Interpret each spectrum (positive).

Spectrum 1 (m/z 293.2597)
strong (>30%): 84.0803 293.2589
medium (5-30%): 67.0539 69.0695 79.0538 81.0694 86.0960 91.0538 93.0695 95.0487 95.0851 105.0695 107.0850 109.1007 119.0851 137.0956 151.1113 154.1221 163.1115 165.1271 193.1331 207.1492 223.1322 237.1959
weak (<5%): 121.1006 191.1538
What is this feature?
Neutral losses: C4H8 to 237.1959. Formula candidates: C18H33N2O+ (97% of fragment height). The first would be C18H32N2O as [M+H]+. Assuming C18H33N2O+: peaks explained: 237.1959 C14H25N2O+, 207.1492 C12H19N2O+, 193.1331 C11H17N2O+, 191.1538 C12H19N2+, 165.1271 C11H17O+, 163.1115 C11H15O+, 154.1221 C9H16NO+, 151.1113 C10H15O+, 137.0956 C9H13O+, 121.1006 C9H13+, 119.0851 C9H11+, 109.1007 C8H13+, 107.0850 C8H11+, 105.0695 C8H9+, 95.0851 C7H11+, 95.0487 C6H7O+, 93.0695 C7H9+, 91.0538 C7H7+, 86.0960 C5H12N+, 84.0803 C5H10N+, 81.0694 C6H9+, 79.0538 C6H7+, 69.0695 C5H9+, 67.0539 C5H7+. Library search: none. tR 8.2 min.

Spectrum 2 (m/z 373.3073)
strong (>30%): 84.0805 [C5H10N+] 85.0838 129.1020 [C6H13N2O+] 130.0860 [C6H12NO2+]
medium (5-30%): 69.0696 [C5H9+] 81.0696 [C6H9+] 95.0852 [C7H11+] 120.0805 [C8H10N+] 130.1053 131.0894 147.1127 [C6H15N2O2+] 148.1159 166.0863 [C9H12NO2+] 174.1278 [C12H16N+] 202.1592 [C14H20N+] 220.1335 226.1590 248.1649
weak (<5%): 103.0538 [C8H7+] 155.0812 [C7H11N2O2+]
Best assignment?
C20H41N2O4+; most likely C20H40N2O4 as [M+H]+. No structure assigned. (p = 0.86). tR 8.2 min.

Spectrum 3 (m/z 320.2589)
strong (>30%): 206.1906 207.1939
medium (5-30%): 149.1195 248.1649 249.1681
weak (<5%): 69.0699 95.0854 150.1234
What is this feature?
The ion is C20H34NO2+. Much of the strong signal is not assigned to this ion. tR 8.2 min.

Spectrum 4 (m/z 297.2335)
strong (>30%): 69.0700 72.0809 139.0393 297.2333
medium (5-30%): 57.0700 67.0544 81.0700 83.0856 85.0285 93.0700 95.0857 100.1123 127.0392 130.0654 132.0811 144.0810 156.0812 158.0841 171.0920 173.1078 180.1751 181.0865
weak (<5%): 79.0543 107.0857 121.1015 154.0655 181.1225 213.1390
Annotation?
By mass alone: 173.1078 C11H13N2+, 171.0920 C11H11N2+, 156.0812 C11H10N+, 144.0810 C10H10N+, 132.0811 C9H10N+, 130.0654 C9H8N+, 121.1015 C9H13+, 107.0857 C8H11+, 100.1123 C6H14N+, 95.0857 C7H11+, 93.0700 C7H9+, 85.0285 C4H5O2+, 83.0856 C6H11+, 81.0700 C6H9+, 79.0543 C6H7+, 72.0809 C4H10N+, 69.0700 C5H9+, 67.0544 C5H7+, 57.0700 C4H9+. Possible markers: 130.0654 (indole methylene). No confident formula. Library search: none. tR 8.2 min.

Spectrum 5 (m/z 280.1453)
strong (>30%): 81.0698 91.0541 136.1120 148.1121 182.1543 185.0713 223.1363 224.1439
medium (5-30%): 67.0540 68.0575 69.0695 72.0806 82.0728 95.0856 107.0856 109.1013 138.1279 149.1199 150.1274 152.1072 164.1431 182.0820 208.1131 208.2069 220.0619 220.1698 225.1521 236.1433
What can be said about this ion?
By mass alone: 164.1431 C11H18N+, 152.1072 C9H14NO+, 150.1274 C10H16N+, 148.1121 C10H14N+, 138.1279 C9H16N+, 136.1120 C9H14N+, 109.1013 C8H13+, 107.0856 C8H11+, 95.0856 C7H11+, 91.0541 C7H7+, 81.0698 C6H9+, 72.0806 C4H10N+, 69.0695 C5H9+, 67.0540 C5H7+. Possible markers: 91.0541 (benzyl or tropylium). Formula candidates: C17H18N3O+ (82% of fragment height). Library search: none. tR 8.2 min.

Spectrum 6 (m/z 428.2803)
strong (>30%): 76.0393 [C2H6NO2+] 158.0814 [C7H12NO3+] 335.2378 [C24H31O+ loss of C2H7NO3] 428.2806 [precursor]
medium (5-30%): 95.0855 [C7H11+] 107.0856 [C8H11+] 112.0758 [C6H10NO+] 157.1014 [C12H13+] 159.1172 [C12H15+] 183.1173 [C14H15+] 187.1121 [C13H15O+] 197.1328 [C15H17+] 199.1484 [C15H19+] 209.1329 [C16H17+] 211.1487 [C16H19+] 223.1488 [C17H19+] 225.1280 [C16H17O+] 225.1645 [C17H21+] 227.1435 [C16H19O+] 239.1439 [C17H19O+] 241.1593 [C17H21O+] 253.1594 [C18H21O+] 317.2274 [C24H29+] 353.2484 [C24H33O2+ loss of C2H5NO2] 410.2704 [C26H36NO3+ loss of H2O]
weak (<5%): 81.0699 [C6H9+] 85.0648 [C5H9O+] 293.2278
Annotation?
Tentatively 7-oxo-glycodeoxycholate, CC(CCC(=O)NCC(=O)O)C1CCC2C3C(=O)CC4CC(O)CCC4(C)C3CC(O)C12C or a related isomer (C26H41NO6, [M+H-2H2O]+). (p = 0.51). tR 8.2 min.
Ranked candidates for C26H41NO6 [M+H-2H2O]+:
  7-oxo-glycodeoxycholate, CC(CCC(=O)NCC(=O)O)C1CCC2C3C(=O)CC4CC(O)CCC4(C)C3CC(O)C12C 27%
  something else 73%

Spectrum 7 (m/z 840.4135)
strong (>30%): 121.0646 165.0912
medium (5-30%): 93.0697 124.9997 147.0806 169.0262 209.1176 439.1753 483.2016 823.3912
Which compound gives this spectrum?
By mass alone: 121.0646 C8H9O+, 93.0697 C7H9+. No confident formula. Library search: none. tR 8.2 min.

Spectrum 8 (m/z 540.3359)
strong (>30%): 126.0219 [C2H8NO3S+] 152.0706 [C8H10NO2+] 226.1803 [C13H24NO2+] 271.1443 315.1339 379.2995 [C27H39O+] 504.3124 [C29H46NO4S+ loss of 2 H2O]
medium (5-30%): 86.0964 [C5H12N+] 116.0706 [C5H10NO2+] 120.0808 [C8H10N+] 134.0603 [C8H8NO+] 136.0757 [C8H10NO+] 144.0808 [C10H10N+] 145.1013 [C11H13+] 150.0551 [C8H8NO2+] 159.1170 [C12H15+] 166.0532 [C5H12NO3S+] 173.1327 [C13H17+] 199.1481 [C15H19+] 213.1638 [C16H21+] 227.1797 [C17H23+] 241.1953 [C18H25+] 250.1111 [C10H20NO4S+] 253.1336 253.1952 [C19H25+] 297.1239 352.1810 353.1837 [C18H27NO6+•]
Which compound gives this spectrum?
Tentatively CC(CCCC(C)C1CCC2C3C(O)CC4CC(O)CCC4(C)C3CC(O)C12C)C(=O)NCCS(=O)(=O)O or a related isomer (C29H51NO7S, [M+H-H2O]+). Likely class: Steroids and steroid derivatives. (p = 0.50). tR 8.3 min.

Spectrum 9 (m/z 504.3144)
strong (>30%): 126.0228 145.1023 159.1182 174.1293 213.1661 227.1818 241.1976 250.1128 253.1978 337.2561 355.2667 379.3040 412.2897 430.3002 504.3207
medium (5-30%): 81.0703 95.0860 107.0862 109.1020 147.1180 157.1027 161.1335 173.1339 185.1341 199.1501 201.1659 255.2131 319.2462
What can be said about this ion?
By mass alone: 107.0862 C8H11+, 95.0860 C7H11+, 81.0703 C6H9+. No confident formula. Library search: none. tR 8.3 min.

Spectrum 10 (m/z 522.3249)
strong (>30%): 126.0229 [C2H8NO3S+] 145.1024 148.0050 159.1183 227.1817 241.1979 [C15H29S+] 250.1133 253.1976 [C16H29S+] 379.3044 [C24H43OS+] 504.3195
medium (5-30%): 81.0704 [C6H9+] 95.0861 [C7H11+] 97.1018 [C7H13+] 109.1018 [C8H13+] 133.1021 [C10H13+] 157.1026 171.1184 173.1342 185.1344 199.1504 211.1506 [C13H23S+] 213.1664 [C13H25S+] 255.2132 [C16H31S+] 267.2141 [C17H31S+] 281.2299 [C18H33S+] 337.2563 [C21H37OS+] 361.2935 [C24H41S+] 430.3009
Identity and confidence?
Ion formula probably C29H48NO5S+. This ion alone may not settle the call. (p = 0.74). tR 8.3 min.

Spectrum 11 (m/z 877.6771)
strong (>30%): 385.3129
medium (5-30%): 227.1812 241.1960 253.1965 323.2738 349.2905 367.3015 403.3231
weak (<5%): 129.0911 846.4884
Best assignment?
Ion formula probably C52H93O10+. This ion alone may not settle the call. tR 8.3 min.

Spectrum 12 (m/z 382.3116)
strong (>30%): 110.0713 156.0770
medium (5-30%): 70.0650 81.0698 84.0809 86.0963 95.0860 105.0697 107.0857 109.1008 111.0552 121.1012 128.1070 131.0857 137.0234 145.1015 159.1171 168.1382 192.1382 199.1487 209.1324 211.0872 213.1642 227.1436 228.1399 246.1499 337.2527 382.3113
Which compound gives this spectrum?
By mass alone: 168.1382 C10H18NO+, 159.1171 C12H15+, 156.0770 C6H10N3O2+, 145.1015 C11H13+, 131.0857 C10H11+, 128.1070 C7H14NO+, 121.1012 C9H13+, 111.0552 C5H7N2O+, 110.0713 C5H8N3+, 109.1008 C8H13+, 107.0857 C8H11+, 105.0697 C8H9+, 95.0860 C7H11+, 86.0963 C5H12N+, 84.0809 C5H10N+, 81.0698 C6H9+, 70.0650 C4H8N+. Possible markers: 110.0713 (histidine immonium), 70.0650 (proline immonium). No confident formula. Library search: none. tR 8.3 min.

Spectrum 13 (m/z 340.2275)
strong (>30%): 226.1599 [C16H20N+] 340.2283 [precursor]
medium (5-30%): 69.0700 [C5H9+] 70.0649 [C4H8N+] 72.0807 [C4H10N+] 81.0699 [C6H9+] 84.0809 [C5H10N+] 91.0544 [C7H7+] 103.0540 [C8H7+] 107.0491 [C7H7O+] 130.0652 [C9H8N+] 131.0685 144.0809 [C10H10N+] 145.0842 146.0605 [C9H8NO+] 152.1073 [C9H14NO+] 165.1272 [C11H17O+] 172.1334 [C9H18NO2+] 188.0712 [C11H10NO2+] 189.0750 192.1752 [C13H22N+] 270.1869 294.1687
weak (<5%): 107.0851 [C8H11+] 137.0232 147.0643 176.1070 [C11H14NO+] 181.1342
Which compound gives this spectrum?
Ion formula probably C22H30NO2+. (p = 0.63). tR 8.3 min.

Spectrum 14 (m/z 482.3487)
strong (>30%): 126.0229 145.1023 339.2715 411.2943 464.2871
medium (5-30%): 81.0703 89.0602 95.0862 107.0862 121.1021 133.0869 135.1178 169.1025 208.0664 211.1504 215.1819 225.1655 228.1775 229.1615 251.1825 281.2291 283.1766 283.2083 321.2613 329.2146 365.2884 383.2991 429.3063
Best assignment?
By mass alone: 107.0862 C8H11+, 95.0862 C7H11+, 89.0602 C4H9O2+, 81.0703 C6H9+. Possible markers: 89.0602 (polyethylene glycol unit). No confident formula. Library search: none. tR 8.3 min.

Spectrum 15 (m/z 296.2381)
strong (>30%): 226.1595 [C16H20N+ loss of C5H10] 296.2377 [precursor]
medium (5-30%): 57.0699 [C4H9+] 67.0542 [C5H7+] 71.0854 [C5H11+] 79.0542 [C6H7+] 81.0698 [C6H9+] 93.0698 [C7H9+] 95.0854 [C7H11+]
weak (<5%): 68.0575 69.0698 [C5H9+] 72.0886 82.0731 86.0964 [C5H12N+] 91.0543 [C7H7+] 94.0732 107.0855 [C8H11+] 109.1011 [C8H13+]
Identity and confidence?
Ion formula probably C21H30N+. (p = 0.84). tR 8.3 min.
Ranked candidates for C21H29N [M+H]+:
  CC(=C=CC(C)(C)C=Nc1ccc(C)cc1)CCC=C(C)C 19%
  CC12CCCCC1=CCC1C2CCC2(C)C(=CC#N)CCC12 13%
  something else 68%

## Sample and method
Species: Burkholderia
Mass spectrometer: Orbitrap ID-X
Extract: butanol
Medium: 2S4G
Method: Orbitrap ID-X LC-MS/MS
Project: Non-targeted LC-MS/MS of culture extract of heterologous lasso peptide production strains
